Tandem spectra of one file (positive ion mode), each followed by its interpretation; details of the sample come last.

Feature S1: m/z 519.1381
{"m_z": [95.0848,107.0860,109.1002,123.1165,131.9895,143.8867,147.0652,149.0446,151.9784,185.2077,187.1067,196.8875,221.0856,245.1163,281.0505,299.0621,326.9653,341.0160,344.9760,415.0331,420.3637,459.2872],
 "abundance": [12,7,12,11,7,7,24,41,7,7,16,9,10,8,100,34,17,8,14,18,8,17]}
By mass alone: 123.1165 C9H15+, 95.0848 C7H11+. Formula: undetermined. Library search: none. RT = 8.9 min

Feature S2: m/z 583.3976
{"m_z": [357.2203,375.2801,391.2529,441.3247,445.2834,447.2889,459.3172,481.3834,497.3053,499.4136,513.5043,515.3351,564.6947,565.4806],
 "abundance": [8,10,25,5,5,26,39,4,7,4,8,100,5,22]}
Ion formula C36H55O6+; adduct and structure open. A better scan would help confirm this. Some main peaks are unassigned, so the spectrum may be mixed. RT = 8.9 min

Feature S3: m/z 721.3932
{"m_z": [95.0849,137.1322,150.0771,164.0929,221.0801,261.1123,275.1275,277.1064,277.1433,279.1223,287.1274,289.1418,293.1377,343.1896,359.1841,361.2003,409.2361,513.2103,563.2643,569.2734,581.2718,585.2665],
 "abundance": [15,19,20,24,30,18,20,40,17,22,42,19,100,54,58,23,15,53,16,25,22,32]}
Candidate ion formulas, none certain: C42H57O10+ (92% of fragment height). The first would be C42H56O10 as [M+H]+. If C42H57O10+: main product ions: 585.2665 C32H41O10+, 581.2718 C33H41O9+, 569.2734 C32H41O9+, 563.2643 C33H39O8+, 513.2103 C28H33O9+, 409.2361 C26H33O4+, 361.2003 C21H29O5+, 359.1841 C21H27O5+, 343.1896 C21H27O4+, 293.1377 C16H21O5+, 289.1418 C17H21O4+, 287.1274 C17H19O4+, 279.1223 C15H19O5+, 277.1433 C16H21O4+, 277.1064 C15H17O5+, 275.1275 C16H19O4+, 261.1123 C15H17O4+, 221.0801 C12H13O4+, 137.1322 C10H17+, 95.0849 C7H11+. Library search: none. RT = 8.9 min

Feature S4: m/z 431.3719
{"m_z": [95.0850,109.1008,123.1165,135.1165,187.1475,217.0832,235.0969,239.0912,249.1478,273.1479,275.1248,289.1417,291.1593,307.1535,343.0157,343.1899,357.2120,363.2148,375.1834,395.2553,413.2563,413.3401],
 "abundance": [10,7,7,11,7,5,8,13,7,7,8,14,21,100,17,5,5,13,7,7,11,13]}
Tentative composition C25H51O5+. Another ion of the same compound would help confirm this. Some main peaks are unassigned, so the spectrum may be mixed. RT = 9.0 min

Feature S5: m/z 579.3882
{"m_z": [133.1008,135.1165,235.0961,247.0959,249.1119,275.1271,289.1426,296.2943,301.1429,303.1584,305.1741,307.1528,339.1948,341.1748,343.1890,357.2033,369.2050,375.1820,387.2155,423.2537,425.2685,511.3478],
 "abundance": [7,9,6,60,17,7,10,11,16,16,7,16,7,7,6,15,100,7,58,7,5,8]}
By mass alone: 135.1165 C10H15+, 133.1008 C10H13+. Candidate ion formulas, none certain: C34H51N4O4+ (93% of fragment height). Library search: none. RT = 9.0 min

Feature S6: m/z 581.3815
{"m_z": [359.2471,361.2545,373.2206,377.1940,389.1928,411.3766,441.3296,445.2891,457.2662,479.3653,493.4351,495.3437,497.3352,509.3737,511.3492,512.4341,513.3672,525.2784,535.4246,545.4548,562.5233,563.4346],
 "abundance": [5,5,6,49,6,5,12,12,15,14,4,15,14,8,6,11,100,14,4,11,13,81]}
Tentative composition C36H53O6+. A better scan would help confirm this. Some main peaks are unassigned, so the spectrum may be mixed. RT = 9.0 min

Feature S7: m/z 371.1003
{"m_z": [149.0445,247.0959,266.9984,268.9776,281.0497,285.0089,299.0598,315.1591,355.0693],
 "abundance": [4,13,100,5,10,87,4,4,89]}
Reads as siloxane background ion. RT = 9.0 min

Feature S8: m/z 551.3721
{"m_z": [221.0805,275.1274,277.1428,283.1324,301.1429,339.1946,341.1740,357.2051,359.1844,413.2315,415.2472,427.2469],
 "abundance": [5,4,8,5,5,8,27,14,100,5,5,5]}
Ion C35H51O5+, likely [M+H]+ of C35H50O5; structure open. Likely class: Prenol lipids. RT = 9.0 min.
Peak assignments: 221.0805 C12H13O4+ | 275.1274 C16H19O4+ | 277.1428 C16H21O4+ | 283.1324 C18H19O3+ | 301.1429 C18H21O4+ | 339.1946 C22H27O3+ | 341.1740 C21H25O4+ | 357.2051 C22H29O4+ (C13H22O lost) | 359.1844 C21H27O5+ (C14H24 lost) | 413.2315 C25H33O5+ (C10H18 lost) | 415.2472 C25H35O5+ (C10H16 lost) | 427.2469 C26H35O5+ (C9H16 lost)

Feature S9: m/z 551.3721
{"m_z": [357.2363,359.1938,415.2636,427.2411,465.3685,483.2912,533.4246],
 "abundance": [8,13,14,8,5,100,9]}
Tentative composition C35H51O5+. A better scan would help confirm this. Some main peaks are unassigned, so the spectrum may be mixed. RT = 9.0 min

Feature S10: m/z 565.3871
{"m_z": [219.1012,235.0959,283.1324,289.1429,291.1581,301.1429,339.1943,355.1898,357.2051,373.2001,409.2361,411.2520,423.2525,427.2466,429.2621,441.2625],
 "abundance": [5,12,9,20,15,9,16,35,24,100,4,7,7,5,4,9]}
Tentative composition C36H53O5+. Likely class: Prenol lipids. RT = 9.0 min.
Peak assignments: 219.1012 C13H15O3+ | 235.0959 C13H15O4+ | 283.1324 C18H19O3+ | 289.1429 C17H21O4+ | 291.1581 C17H23O4+ | 301.1429 C18H21O4+ | 339.1943 C22H27O3+ | 355.1898 C22H27O4+ | 357.2051 C22H29O4+ | 373.2001 C22H29O5+ (C14H24 lost) | 409.2361 C26H33O4+ (C10H20O lost) | 411.2520 C26H35O4+ (C10H18O lost) | 423.2525 C27H35O4+ (C9H18O lost) | 427.2466 C26H35O5+ (C10H18 lost) | 429.2621 C26H37O5+ (C10H16 lost) | 441.2625 C27H37O5+ (C9H16 lost)

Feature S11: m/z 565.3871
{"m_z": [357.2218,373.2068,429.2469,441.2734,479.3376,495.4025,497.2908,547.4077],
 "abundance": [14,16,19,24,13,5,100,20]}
Tentative composition C36H53O5+. A better scan would help confirm this. Some main peaks are unassigned, so the spectrum may be mixed. RT = 9.0 min

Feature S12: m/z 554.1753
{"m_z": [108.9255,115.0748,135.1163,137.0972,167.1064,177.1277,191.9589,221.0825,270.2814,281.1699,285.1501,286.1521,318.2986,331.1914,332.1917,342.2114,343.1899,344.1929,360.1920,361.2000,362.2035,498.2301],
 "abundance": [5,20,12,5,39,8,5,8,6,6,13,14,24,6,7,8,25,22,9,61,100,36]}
By mass alone: 167.1064 C10H15O2+, 135.1163 C10H15+, 115.0748 C6H11O2+. Formula: undetermined. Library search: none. RT = 9.0 min

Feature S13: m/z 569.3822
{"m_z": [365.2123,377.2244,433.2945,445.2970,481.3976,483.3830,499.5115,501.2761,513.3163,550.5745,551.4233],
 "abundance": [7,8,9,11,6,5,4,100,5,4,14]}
Ion formula C35H53O6+; adduct and structure open. A better scan would help confirm this. Some main peaks are unassigned, so the spectrum may be mixed. RT = 9.0 min

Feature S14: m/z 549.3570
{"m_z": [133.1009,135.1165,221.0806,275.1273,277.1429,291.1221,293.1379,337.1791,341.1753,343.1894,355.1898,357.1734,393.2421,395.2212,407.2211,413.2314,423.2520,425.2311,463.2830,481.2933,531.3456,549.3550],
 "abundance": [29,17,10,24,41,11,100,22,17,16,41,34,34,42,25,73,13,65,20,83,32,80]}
Tentative composition C36H45N4O+. A better scan would help confirm this. RT = 9.0 min.
Peak assignments: 133.1009 C10H13+ | 135.1165 C10H15+ | 221.0806 C13H9N4+ | 275.1273 C17H15N4+ | 293.1379 C17H17N4O+ | 341.1753 C22H21N4+ | 355.1898 C23H23N4+ (C13H22O lost) | 395.2212 C26H27N4+ (C10H18O lost) | 407.2211 C27H27N4+ (C9H18O lost) | 413.2314 C26H29N4O+ (C10H16 lost) | 423.2520 C28H31N4+ (C8H14O lost) | 425.2311 C27H29N4O+ (C9H16 lost) | 463.2830 C31H35N4+ (C5H10O lost) | 481.2933 C31H37N4O+ (C5H8 lost) | 531.3456 C36H43N4+ (H2O lost) | 549.3550 C36H45N4O+ (precursor)

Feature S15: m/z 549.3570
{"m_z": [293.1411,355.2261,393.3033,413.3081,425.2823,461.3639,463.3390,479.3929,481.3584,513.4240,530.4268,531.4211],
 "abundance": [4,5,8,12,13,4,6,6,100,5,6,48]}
Tentative composition C36H45N4O+. A better scan would help confirm this. RT = 9.1 min.
Peak assignments: 413.3081 C30H39N+• | 425.2823 C31H37O+ (C5H8N4 lost) | 481.3584 C34H45N2+ (C2N2O lost)

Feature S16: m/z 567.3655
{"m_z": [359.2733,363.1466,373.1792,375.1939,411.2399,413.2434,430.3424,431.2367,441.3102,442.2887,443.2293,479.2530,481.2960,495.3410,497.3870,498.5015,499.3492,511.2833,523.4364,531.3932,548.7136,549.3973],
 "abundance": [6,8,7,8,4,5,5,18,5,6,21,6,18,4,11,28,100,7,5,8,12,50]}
Tentative composition C35H51O6+. A better scan would help confirm this. Some main peaks are unassigned, so the spectrum may be mixed. RT = 9.1 min

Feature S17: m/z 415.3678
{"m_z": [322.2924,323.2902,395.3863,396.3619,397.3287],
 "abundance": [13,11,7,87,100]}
Tentative composition C25H49O4+. What was isolated is the M+2 isotope of that ion. RT = 9.1 min

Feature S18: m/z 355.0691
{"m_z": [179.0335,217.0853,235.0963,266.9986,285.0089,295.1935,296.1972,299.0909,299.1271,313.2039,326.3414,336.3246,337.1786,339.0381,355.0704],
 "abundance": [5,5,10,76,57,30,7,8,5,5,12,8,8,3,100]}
Reads as siloxane background ion. RT = 9.1 min

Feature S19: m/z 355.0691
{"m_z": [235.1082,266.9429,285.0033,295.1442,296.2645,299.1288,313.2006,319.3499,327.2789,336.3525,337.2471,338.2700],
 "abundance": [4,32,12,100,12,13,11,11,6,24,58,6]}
Reads as siloxane background ion. A better scan would help confirm this. RT = 9.1 min

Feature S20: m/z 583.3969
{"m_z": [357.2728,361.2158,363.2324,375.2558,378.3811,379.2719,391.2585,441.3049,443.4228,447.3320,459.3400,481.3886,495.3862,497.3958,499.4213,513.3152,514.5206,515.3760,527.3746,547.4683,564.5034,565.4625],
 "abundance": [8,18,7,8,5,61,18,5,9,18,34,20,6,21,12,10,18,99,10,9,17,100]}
Ion formula C36H55O6+; adduct and structure open. A better scan would help confirm this. Some main peaks are unassigned, so the spectrum may be mixed. RT = 9.1 min

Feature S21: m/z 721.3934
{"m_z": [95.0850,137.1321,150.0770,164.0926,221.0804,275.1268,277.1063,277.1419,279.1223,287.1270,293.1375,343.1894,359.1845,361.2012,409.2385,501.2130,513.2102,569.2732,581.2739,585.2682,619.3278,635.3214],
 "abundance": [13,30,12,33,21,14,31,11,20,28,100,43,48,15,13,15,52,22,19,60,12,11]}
By mass alone: 164.0926 C7H10N5+, 150.0770 C6H8N5+, 137.1321 C10H17+, 95.0850 C7H11+. Formula: undetermined. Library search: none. RT = 9.1 min

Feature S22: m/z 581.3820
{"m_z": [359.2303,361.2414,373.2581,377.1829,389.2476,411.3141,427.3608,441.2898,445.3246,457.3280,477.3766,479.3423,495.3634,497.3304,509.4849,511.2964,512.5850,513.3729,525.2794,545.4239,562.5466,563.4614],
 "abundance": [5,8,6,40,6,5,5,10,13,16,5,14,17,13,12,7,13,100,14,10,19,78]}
Tentative composition C36H53O6+. A better scan would help confirm this. Some main peaks are unassigned, so the spectrum may be mixed. RT = 9.1 min

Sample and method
Source given for the study: soil microbial community
Mass spectrometer: LTQ Orbitrap Velos Pro
Sample: time: 0 min after wet-up; material: arid grassland soil; treatment: dry soil, no rewetting; method: LC-MS/MS positive mode, reversed-phase lipidomics
Dataset: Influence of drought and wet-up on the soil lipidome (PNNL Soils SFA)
